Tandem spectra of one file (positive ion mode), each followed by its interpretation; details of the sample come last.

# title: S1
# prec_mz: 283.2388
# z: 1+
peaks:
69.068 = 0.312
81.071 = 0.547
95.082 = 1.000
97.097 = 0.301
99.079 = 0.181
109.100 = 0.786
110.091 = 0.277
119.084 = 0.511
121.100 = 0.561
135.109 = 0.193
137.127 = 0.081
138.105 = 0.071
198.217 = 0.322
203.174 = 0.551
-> Fragments with one fitting formula: 81.071 C6H9+, 69.068 C5H9+. It comes off at 25.2 min.

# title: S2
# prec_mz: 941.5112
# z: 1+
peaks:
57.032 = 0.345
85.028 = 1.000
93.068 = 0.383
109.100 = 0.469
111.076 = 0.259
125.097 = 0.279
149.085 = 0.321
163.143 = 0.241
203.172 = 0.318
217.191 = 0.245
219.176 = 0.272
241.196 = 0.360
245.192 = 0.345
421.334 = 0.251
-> Fragments: 241.196 C18H25+, 109.100 C8H13+, 93.068 C7H9+, 85.028 C4H5O2+. Ion formula probably C48H77O18+. (p = 0.84). It comes off at 24.9 min.

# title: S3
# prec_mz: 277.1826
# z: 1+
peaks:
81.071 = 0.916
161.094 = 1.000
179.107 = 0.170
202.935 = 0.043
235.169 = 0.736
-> Ion C17H25O3+, likely [M+H]+ of C17H24O3; structure open. This scan alone may not settle the call. (p = 0.72). It comes off at 24.2 min.
Chance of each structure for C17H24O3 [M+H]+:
  0.05 (2,6-ditert-butyl-4-formylphenyl) acetate, CC(=O)Oc1c(C(C)(C)C)cc(C=O)cc1C(C)(C)C
  0.03 (2,4-ditert-butyl-6-formylphenyl) acetate, CC(=O)Oc1c(C=O)cc(C(C)(C)C)cc1C(C)(C)C
  0.03 (3,6-ditert-butyl-2-formylphenyl) acetate, CC(=O)Oc1c(C(C)(C)C)ccc(C(C)(C)C)c1C=O
  0.89 none of these

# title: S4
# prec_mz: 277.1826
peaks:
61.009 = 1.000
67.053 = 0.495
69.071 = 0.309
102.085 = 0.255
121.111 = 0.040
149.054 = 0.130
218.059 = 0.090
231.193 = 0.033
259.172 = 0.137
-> Tentative formulas, best first: C17H25O3+ (score 0.66, explains 63%); C14H29O3S+ (score 0.24, explains 67%). If C17H25O3+: peaks explained: 259.172 C17H23O2+, 69.071 C5H9+, 67.053 C5H7+. Mass differences fit H2O to 259.172. It comes off at 23.0 min.

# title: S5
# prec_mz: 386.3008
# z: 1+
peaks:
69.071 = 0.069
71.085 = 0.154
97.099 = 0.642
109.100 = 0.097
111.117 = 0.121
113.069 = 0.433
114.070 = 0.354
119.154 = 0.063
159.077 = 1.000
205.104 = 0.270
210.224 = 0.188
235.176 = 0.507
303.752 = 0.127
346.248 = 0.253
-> Fragments: 159.077 C6H11N2O3+, 113.069 C5H9N2O+. Ion C20H40N3O4+, likely [M+H]+ of C20H39N3O4; structure open. (p = 0.81). It comes off at 26.0 min.

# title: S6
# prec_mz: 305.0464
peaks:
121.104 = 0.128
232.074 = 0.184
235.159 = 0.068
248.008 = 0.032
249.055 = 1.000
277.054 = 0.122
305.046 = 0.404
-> Tentative formulas, best first: C15H13O5S+ (score 0.14, explains 69%). It comes off at 24.7 min.

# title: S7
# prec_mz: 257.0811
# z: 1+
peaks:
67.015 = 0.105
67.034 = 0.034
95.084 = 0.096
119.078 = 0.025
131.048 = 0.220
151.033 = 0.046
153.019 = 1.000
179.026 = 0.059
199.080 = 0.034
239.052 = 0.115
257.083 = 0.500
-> [M+H]+ of C15H12O4; best candidate, uncertain: Pinocembrin, O=C1CC(c2ccccc2)Oc2cc(O)cc(O)c21. (p = 0.53). It comes off at 23.6 min.
Chance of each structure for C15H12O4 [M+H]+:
  0.53 Pinocembrin, O=C1CC(c2ccccc2)Oc2cc(O)cc(O)c21
  0.14 Pinocembrin chalcone, O=C(C=Cc1ccccc1)c1c(O)cc(O)cc1O
  0.33 none of these

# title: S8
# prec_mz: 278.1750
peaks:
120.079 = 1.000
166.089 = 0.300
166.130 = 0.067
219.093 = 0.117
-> [M+H]+ of C16H23NO3; best candidate, uncertain: Phe-C7:0, CCCCCCC(=O)NC(Cc1ccccc1)C(=O)O. (p = 0.68). It comes off at 23.0 min.
Chance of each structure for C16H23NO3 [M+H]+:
  0.68 Phe-C7:0, CCCCCCC(=O)NC(Cc1ccccc1)C(=O)O
  0.32 none of these

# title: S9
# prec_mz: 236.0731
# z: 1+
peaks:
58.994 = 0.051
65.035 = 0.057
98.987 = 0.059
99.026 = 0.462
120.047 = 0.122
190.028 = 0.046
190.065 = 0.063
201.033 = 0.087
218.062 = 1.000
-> Fragments: 218.062 C12H12NOS+, 120.047 C4H10NOS+, 99.026 C5H7S+. Ion formula probably C12H14NO2S+. (p = 0.72). It comes off at 23.1 min.

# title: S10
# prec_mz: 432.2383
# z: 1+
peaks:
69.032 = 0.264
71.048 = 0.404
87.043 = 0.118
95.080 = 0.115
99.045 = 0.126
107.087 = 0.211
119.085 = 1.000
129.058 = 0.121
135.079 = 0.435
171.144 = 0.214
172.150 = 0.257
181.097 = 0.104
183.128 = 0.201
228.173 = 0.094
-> Ion formula probably C24H34NO6+. Another ion of the same compound would help confirm this. (p = 0.79). It comes off at 25.9 min.

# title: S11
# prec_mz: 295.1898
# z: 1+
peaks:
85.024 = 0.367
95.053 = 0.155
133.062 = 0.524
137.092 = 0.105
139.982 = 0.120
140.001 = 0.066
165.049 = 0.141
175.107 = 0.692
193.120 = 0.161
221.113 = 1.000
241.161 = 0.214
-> Main product ions: 241.161 C17H21O+, 193.120 C12H17O2+. Ion C17H27O4+, likely [M+H]+ of C17H26O4; structure open. Much of the strong signal is not assigned to this ion. It comes off at 25.5 min.

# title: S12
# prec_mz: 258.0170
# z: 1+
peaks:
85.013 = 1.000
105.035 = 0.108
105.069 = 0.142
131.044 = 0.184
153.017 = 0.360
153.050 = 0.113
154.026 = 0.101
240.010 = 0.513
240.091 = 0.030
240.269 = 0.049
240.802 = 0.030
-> Tentative formulas, best first: C11H9NNaO3S+ (score 0.08, explains 71%). It comes off at 23.9 min.

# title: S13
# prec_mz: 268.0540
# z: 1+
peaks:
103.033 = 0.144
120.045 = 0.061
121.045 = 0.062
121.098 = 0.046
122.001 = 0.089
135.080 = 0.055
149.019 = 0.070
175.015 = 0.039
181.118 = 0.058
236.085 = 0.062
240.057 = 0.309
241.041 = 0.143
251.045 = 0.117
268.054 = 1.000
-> Mass differences fit HCN to 241.041, CO to 240.057. It comes off at 25.7 min.

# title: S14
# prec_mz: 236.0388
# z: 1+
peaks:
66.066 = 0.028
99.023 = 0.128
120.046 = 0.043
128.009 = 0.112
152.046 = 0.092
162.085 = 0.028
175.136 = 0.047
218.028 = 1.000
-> Tentative formulas, best first: C11H10NO3S+ (score 0.69, explains 62%). The first would be C11H9NO3S as [M+H]+. Mass differences fit H2O to 218.028. It comes off at 23.6 min.

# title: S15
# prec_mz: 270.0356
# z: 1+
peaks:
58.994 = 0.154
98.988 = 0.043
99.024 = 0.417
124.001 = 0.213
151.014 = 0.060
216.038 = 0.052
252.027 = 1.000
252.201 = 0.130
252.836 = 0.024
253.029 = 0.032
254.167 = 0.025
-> Mass differences fit H2O to 252.027. It comes off at 25.7 min.

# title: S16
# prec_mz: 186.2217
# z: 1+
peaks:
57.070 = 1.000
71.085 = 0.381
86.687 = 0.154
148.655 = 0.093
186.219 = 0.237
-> The ion is C12H28N+. (p = 1.00). It comes off at 25.1 min.

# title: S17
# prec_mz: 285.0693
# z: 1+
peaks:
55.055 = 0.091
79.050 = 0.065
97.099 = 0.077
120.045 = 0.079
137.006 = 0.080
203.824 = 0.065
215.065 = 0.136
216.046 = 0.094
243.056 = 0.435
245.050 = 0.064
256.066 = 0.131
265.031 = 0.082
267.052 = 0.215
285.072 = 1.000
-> Mass differences fit C2H2O to 243.056. Fragments with one fitting formula: 55.055 C4H7+. It comes off at 25.1 min.

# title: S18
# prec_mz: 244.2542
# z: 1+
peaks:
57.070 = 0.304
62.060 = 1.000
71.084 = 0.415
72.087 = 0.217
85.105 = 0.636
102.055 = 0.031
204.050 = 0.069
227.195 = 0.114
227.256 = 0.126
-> Unassigned. It comes off at 25.8 min.

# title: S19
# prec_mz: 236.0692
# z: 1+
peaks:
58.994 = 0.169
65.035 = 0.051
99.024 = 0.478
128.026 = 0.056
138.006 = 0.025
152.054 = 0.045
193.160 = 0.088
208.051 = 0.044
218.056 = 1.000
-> Tentative formulas, best first: C8H15NO5P+ (score 0.44, explains 64%). It comes off at 23.4 min.

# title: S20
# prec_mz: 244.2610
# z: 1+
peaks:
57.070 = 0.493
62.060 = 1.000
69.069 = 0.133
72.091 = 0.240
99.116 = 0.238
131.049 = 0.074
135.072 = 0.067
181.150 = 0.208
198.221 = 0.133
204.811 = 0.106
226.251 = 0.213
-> Tentative formulas, best first: C15H34NO+ (score 0.67, explains 70%). The first would be C15H33NO as [M+H]+. If C15H34NO+: main product ions: 99.116 C7H15+, 62.060 C2H8NO+, 57.070 C4H9+. Mass differences fit H2O to 226.251. It comes off at 25.8 min.

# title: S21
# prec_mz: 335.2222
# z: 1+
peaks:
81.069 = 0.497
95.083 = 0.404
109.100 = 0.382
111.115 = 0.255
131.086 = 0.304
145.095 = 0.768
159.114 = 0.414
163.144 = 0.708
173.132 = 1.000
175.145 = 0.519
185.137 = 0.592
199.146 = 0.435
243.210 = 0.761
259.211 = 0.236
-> Peaks explained: 243.210 C18H27+, 199.146 C15H19+, 173.132 C13H17+, 81.069 C6H9+. Ion C20H31O4+, likely [M+H]+ of C20H30O4; structure open. Much of the strong signal is not assigned to this ion. It comes off at 25.1 min.

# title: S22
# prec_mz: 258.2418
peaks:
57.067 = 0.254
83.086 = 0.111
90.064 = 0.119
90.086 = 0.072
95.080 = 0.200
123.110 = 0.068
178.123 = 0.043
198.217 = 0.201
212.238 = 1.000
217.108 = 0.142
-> Tentative formulas, best first: C15H32NO2+ (score 0.28, explains 32%). Mass differences fit CH2O2 to 212.238. Fragments with one fitting formula: 83.086 C6H11+. It comes off at 25.3 min.

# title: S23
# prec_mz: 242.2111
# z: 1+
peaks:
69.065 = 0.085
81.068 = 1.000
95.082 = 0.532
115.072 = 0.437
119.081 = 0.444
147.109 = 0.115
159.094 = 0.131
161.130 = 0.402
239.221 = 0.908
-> The ion is C14H28NO2+. Much of the strong signal is not assigned to this ion. It comes off at 24.8 min.

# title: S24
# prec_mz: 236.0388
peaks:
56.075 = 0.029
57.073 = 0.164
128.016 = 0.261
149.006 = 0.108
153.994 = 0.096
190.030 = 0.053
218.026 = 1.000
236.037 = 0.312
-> Tentative formulas, best first: C11H10NO3S+ (score 0.90, explains 81%). The first would be C11H9NO3S as [M+H]+. If C11H10NO3S+: fragment formulas: 218.026 C11H8NO2S+, 128.016 C5H6NOS+. Mass differences fit H2O to 218.026. It comes off at 24.5 min.

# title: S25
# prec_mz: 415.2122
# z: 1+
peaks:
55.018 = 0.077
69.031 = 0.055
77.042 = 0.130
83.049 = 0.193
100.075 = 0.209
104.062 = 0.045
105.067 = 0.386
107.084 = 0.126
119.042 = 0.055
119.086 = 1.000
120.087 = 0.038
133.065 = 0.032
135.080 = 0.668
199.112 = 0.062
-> Fragments: 135.080 C9H11O+, 119.086 C9H11+, 107.084 C8H11+, 83.049 C5H7O+. [M+H]+ of C24H30O6; best candidate, uncertain: Dimethyldibenzylidene sorbitol, Cc1ccc(C2OC3COC(c4ccc(C)c(C)c4)OC3C(C(O)CO)O2)cc1C. (p = 0.56). It comes off at 26.1 min.
Chance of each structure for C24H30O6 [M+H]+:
  0.56 Dimethyldibenzylidene sorbitol, Cc1ccc(C2OC3COC(c4ccc(C)c(C)c4)OC3C(C(O)CO)O2)cc1C
  0.08 CCc1ccc(C2OC3COC(c4ccc(CC)cc4)OC3C(C(O)CO)O2)cc1
  0.03 Cc1ccc(C2OC3COC(c4ccc(C)cc4C)OC3C(C(O)CO)O2)c(C)c1
  0.33 none of these

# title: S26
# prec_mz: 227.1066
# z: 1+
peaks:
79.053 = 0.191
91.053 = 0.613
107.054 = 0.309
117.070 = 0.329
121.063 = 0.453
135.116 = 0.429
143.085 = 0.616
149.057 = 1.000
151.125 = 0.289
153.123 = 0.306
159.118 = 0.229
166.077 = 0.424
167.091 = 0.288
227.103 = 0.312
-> Fragment formulas: 143.085 C11H11+, 121.063 C8H9O+, 117.070 C9H9+, 91.053 C7H7+, 79.053 C6H7+. Ion formula probably C15H15O2+. It comes off at 25.4 min.

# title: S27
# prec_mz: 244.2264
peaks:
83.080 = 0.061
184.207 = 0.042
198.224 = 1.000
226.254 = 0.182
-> Ion formula probably C14H30NO2+. It comes off at 24.6 min.

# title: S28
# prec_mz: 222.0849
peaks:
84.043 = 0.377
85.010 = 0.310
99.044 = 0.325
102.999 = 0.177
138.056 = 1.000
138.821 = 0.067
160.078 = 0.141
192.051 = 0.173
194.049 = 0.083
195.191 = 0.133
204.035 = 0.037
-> Tentative formulas, best first: C10H12N3O3+ (score 0.10, explains 51%). It comes off at 23.5 min.

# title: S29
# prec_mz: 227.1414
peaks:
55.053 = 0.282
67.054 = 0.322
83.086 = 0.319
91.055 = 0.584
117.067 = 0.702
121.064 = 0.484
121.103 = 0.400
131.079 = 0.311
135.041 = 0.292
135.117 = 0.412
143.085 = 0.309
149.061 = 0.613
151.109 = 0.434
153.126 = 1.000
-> Fragments with one fitting formula: 83.086 C6H11+, 55.053 C4H7+. It comes off at 25.4 min.

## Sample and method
Organism: Streptomyces sp.
Mass spectrometer: 6530A Q-TOF LC/MS
Latitude and longitude as deposited: 18.06 N, 89.48 W
Study: Mexican Actinobacterial Isolates
Keywords: Streptomyces, Nocardia, Natural products
